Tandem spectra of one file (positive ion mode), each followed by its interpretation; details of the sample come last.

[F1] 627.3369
126.0903 95 C7H12NO+
166.0859 166 C9H12NO2+
168.1007 78 C9H14NO2+
180.1012 999
192.1018 242 C11H14NO2+
194.1163 86 C11H16NO2+
209.1270 132 C11H17N2O2+
301.1572 70
303.1673 73
334.2104 422 C18H28N3O3+
336.1695 591 C20H22N3O2+
337.1739 154
359.1568 72
377.1673 293
466.2340 97
467.2041 154 C27H31O7+ (C6H16N4O lost)
468.2119 114
468.2433 112
484.2436 121
500.2357 81 C26H34N3O7+ (C7H13NO lost)
502.2528 192 C26H36N3O7+ (C7H11NO lost)
593.2972 86 C32H41N4O7+ (CH6O lost)
ID: Tentative composition C33H47N4O8+. Another ion of the same compound would help confirm this. Confidence 0.61. Eluted at 6.3 min.

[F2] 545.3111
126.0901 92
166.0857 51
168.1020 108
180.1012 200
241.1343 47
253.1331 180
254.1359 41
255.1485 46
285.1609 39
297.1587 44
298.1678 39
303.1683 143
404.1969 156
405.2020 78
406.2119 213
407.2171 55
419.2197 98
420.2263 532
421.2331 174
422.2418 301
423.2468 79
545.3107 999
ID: No confident match or formula. Eluted at 6.5 min.

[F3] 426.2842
126.0888 208
129.0699 134 C10H9+
135.1145 221
136.1111 168 C9H14N+
166.0850 158 C9H12NO2+
168.0984 229
177.1255 140 C12H17O+
180.1007 298
185.1317 123 C14H17+
187.1107 127 C13H15O+
237.1568 121
266.1747 244 C15H24NO3+ (C8H16O3 lost)
290.2099 168 C18H28NO2+ (C5H12O4 lost)
299.1387 127
344.2577 175 C22H34NO2+ (CH6O4 lost)
362.2661 143
372.2529 255 C23H34NO3+ (3 H2O lost)
390.2628 506 C23H36NO4+ (2 H2O lost)
391.2645 195
408.2742 999 C23H38NO5+ (H2O lost)
409.2765 476
426.2815 249 C23H40NO6+ (precursor)
ID: Tentative composition C23H40NO6+. Confidence 0.59. Eluted at 6.6 min.

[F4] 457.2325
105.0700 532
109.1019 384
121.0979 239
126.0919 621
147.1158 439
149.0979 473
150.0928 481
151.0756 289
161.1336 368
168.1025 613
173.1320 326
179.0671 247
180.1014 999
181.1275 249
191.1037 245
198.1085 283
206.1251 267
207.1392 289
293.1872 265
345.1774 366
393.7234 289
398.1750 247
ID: By mass alone: 109.1019 C8H13+, 105.0700 C8H9+. Eluted at 6.8 min.

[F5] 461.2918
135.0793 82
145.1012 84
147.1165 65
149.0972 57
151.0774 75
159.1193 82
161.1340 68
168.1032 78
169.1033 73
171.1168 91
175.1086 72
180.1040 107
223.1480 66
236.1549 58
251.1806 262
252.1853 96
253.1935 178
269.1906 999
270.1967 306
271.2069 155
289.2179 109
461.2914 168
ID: By mass alone: 171.1168 C13H15+, 145.1012 C11H13+. Eluted at 7.4 min.

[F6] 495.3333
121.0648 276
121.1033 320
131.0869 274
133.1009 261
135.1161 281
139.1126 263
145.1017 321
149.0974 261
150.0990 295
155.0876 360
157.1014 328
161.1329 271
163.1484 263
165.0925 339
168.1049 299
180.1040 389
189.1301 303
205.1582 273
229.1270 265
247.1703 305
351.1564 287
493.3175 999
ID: By mass alone: 163.1484 C12H19+, 161.1329 C12H17+, 157.1014 C12H13+, 145.1017 C11H13+, 139.1126 C9H15O+. Eluted at 7.6 min.

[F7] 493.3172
100.0795 189
121.1025 232 C9H13+
131.0854 262 C10H11+
133.1022 228 C10H13+
135.0807 307 C9H11O+
135.1171 253 C10H15+
145.1048 307
149.0957 269 C10H13O+
161.1331 191 C12H17+
163.1106 190 C11H15O+
165.0918 353 C10H13O2+
168.1017 350
175.1491 197 C13H19+
180.1028 193
183.1176 187 C14H15+
201.1260 187 C14H17O+
203.1441 187 C14H19O+
215.1752 186
253.1439 242 C14H21O4+
257.1555 200 C17H21O2+
491.3014 644
493.3194 999 C28H45O7+ (precursor)
ID: Tentative composition C28H45O7+. A better scan would help confirm this. Confidence 0.67. Eluted at 7.6 min.

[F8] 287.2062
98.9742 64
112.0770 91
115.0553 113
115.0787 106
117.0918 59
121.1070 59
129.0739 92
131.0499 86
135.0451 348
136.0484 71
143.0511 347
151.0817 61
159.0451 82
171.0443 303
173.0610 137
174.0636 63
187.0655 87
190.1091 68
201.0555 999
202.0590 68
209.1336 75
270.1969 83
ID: By mass alone: 117.0918 C6H13O2+. Eluted at 7.8 min.

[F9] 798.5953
180.1035 98
293.1843 38
309.2595 175 C23H33+
310.2631 60
327.2668 40
337.2555 99 C17H37O6+
355.2668 465
356.2691 119
373.2774 990
374.2802 192
391.2889 999
392.2920 310
393.2968 35
407.2427 78 C23H35O6+
408.3122 59 C24H42NO4+
409.2569 47 C23H37O6+
410.2610 37
411.2704 45
413.2706 516
414.2735 41
605.4018 51 C35H57O8+ (C13H23N lost)
605.9006 39
ID: Tentative composition C48H80NO8+. Another ion of the same compound would help confirm this. Confidence 0.64. Eluted at 7.9 min.

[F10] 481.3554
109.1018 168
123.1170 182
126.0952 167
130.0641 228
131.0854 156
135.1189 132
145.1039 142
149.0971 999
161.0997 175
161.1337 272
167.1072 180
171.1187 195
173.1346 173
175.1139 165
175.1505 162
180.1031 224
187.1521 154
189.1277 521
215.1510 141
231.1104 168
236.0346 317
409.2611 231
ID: By mass alone: 131.0854 C10H11+, 123.1170 C9H15+, 109.1018 C8H13+. Eluted at 8.1 min.

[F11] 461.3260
107.0856 166 C8H11+
109.1020 148 C8H13+
119.0853 176 C9H11+
121.1002 172 C9H13+
122.1061 162
133.1014 226 C10H13+
135.1175 225 C10H15+
145.1027 279
149.0979 303
159.1208 174
165.0916 146 C10H13O2+
180.1056 149
185.1335 208 C14H17+
189.1286 198 C13H17O+
241.1967 153 C18H25+
243.2113 147 C18H27+
253.1976 363
269.1906 149 C19H25O+ (C9H20O4 lost)
271.2069 281 C19H27O+ (C9H18O4 lost)
277.2166 354 C18H29O2+ (C10H16O3 lost)
289.2182 999 C19H29O2+ (C9H16O3 lost)
290.2203 171
ID: Tentative composition C28H45O5+. Confidence 0.53. Eluted at 8.1 min.

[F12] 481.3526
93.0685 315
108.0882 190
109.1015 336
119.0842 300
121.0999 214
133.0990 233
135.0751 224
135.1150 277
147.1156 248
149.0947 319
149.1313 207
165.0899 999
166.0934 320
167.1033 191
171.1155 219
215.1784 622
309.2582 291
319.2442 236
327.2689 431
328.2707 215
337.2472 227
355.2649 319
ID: By mass alone: 109.1015 C8H13+. Eluted at 8.8 min.

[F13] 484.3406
110.0597 509 C6H8NO+
133.1017 253 C10H13+
135.1159 286 C10H15+
145.1003 600 C11H13+
147.1160 270 C11H15+
149.1326 269 C11H17+
161.1315 274 C12H17+
187.1464 236 C14H19+
192.1008 391 C11H14NO2+
199.1480 328 C15H19+
201.1622 307 C15H21+
211.1490 229 C16H19+
215.1777 343 C16H23+
309.2570 999 C23H33+ (C7H13NO4 lost)
310.2588 261
321.2562 218 C24H33+ (C6H13NO4 lost)
337.2489 270 C24H33O+ (C6H13NO3 lost)
339.2665 721 C24H35O+ (C6H11NO3 lost)
340.2722 266
355.2615 473 C24H35O2+ (C6H11NO2 lost)
448.3203 591 C30H42NO2+ (2 H2O lost)
449.3195 235
ID: Ion C30H46NO4+, likely [M+H]+ of C30H45NO4; structure open. Likely class: Steroids and steroid derivatives. A better scan would help confirm this. Confidence 0.92. Eluted at 8.9 min.
Chance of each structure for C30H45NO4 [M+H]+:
CC(CCC(=O)Nc1ccccc1O)C1CCC2C3CCC4CC(O)CCC4(C)C3CC(O)C12C (in silico): 0.12
not listed: 0.88

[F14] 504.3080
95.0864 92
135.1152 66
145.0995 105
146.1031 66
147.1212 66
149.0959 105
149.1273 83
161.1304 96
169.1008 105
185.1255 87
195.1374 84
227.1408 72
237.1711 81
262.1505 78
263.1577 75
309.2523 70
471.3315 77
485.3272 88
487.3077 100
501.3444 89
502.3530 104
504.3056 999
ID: Tentative composition C30H43NNaO4+. Another ion of the same compound would help confirm this. Eluted at 9.0 min.

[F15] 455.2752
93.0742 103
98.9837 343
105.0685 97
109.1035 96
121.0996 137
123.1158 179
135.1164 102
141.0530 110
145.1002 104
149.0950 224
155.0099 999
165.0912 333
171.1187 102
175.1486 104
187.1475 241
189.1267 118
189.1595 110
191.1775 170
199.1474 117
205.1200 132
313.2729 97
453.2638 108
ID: Formula candidates: C21H44O8P+, score 0.45. Eluted at 9.0 min.

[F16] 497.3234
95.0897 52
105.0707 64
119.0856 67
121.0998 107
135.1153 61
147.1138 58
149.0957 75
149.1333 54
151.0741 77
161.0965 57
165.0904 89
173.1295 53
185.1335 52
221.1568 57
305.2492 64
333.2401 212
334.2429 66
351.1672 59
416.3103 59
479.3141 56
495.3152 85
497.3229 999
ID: Formula candidates: C26H45N2O7+, score 0.36. Neutral losses: H2O to 479.3141. By mass alone: 149.1333 C11H17+, 119.0856 C9H11+, 105.0707 C8H9+. Eluted at 9.1 min.

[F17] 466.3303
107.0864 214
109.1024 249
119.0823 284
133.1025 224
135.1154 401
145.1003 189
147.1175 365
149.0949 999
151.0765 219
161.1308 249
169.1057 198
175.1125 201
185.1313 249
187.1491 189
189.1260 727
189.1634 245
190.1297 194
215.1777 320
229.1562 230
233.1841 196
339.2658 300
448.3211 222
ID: Neutral losses: H2O to 448.3211. By mass alone: 147.1175 C11H15+, 109.1024 C8H13+, 107.0864 C8H11+. Eluted at 9.4 min.

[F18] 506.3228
97.0620 70 C4H10NaO+
131.0830 58
135.0820 65
139.0755 72 C8H11O2+
149.0966 95 C10H13O+
159.1198 114
165.0911 62 C10H13O2+
169.0964 64
175.1097 70 C10H16NaO+
187.1482 68 C14H19+
201.1714 75
205.1942 75
209.1481 78
263.1605 64 C14H24NaO3+
275.1660 75
293.2079 59
315.2232 69
390.2690 68
503.3318 101
503.4181 72
504.3512 99
506.3232 999 C30H45NNaO4+ (precursor)
ID: Ion C30H45NNaO4+, likely [M+Na]+ of C30H45NO4; structure open. Likely class: Steroids and steroid derivatives. Another ion of the same compound would help confirm this. Confidence 0.79. Eluted at 9.5 min.

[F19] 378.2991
105.0682 215 C8H9+
107.0495 999 C7H7O+
107.0816 66
114.0657 119
133.0660 356 C9H9O+
137.1506 72
149.0635 67
150.0931 102
151.0729 98
151.1066 76
155.0705 118 C8H11O3+
168.1038 478
169.1091 121
177.1286 75 C12H17O+
187.1445 141
191.1769 125
229.1945 90 C17H25+ (C6H15NO3 lost)
259.1249 73
275.2055 93
317.1460 74
323.2695 120
329.1767 74
ID: Tentative composition C23H40NO3+. Confidence 0.76. Eluted at 9.7 min.

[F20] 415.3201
107.0846 178 C8H11+
109.1028 149
133.1018 237 C10H13+
135.0802 132 C9H11O+
137.0592 174 C8H9O2+
147.1160 189 C11H15+
149.1346 150
151.0761 301 C9H11O2+
152.0838 157
159.1156 274 C12H15+
161.1308 407 C12H17+
173.1336 191 C13H17+
175.1513 161
201.1608 128
215.1778 134 C16H23+
229.1945 132 C17H25+ (C10H18O3 lost)
255.2103 999 C19H27+ (C8H16O3 lost)
273.2202 632 C19H29O+ (C8H14O2 lost)
274.2274 205
357.2794 227 C24H37O2+ (C3H6O lost)
381.3148 130
399.3253 154
ID: Tentative composition C27H43O3+. Confidence 0.79. Eluted at 9.9 min.

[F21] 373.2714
105.0682 391 C8H9+
107.0848 354 C8H11+
119.0867 508 C9H11+
131.0865 395 C10H11+
133.1010 489 C10H13+
143.0872 348
145.1001 467 C11H13+
147.1168 432 C11H15+
157.0988 358
159.1173 715 C12H15+
161.1322 621 C12H17+
171.1133 261
173.1307 324 C13H17+
175.1079 263
187.1445 263
193.1183 265
199.1492 317 C15H19+ (C9H18O3 lost)
247.1680 387 C16H23O2+ (C8H14O lost)
337.2473 443
355.2617 599 C24H35O2+ (H2O lost)
357.2761 276
371.2547 999
ID: Tentative composition C24H37O3+. Likely class: Steroids and steroid derivatives. Confidence 0.81. Eluted at 10.1 min.

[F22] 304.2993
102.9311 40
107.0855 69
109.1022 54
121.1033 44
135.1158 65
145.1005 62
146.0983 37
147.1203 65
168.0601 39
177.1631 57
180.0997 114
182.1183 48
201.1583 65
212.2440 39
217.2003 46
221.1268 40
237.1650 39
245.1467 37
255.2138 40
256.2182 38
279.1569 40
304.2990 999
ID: Tentative composition C21H38N+. A better scan would help confirm this. Eluted at 10.2 min.

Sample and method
Listed for the study as a whole: Homo sapiens, Rattus norvegicus
MS platform: maXis
Preparation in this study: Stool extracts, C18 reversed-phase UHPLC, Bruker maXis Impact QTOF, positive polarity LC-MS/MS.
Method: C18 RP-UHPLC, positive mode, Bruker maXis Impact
Material: stool
Data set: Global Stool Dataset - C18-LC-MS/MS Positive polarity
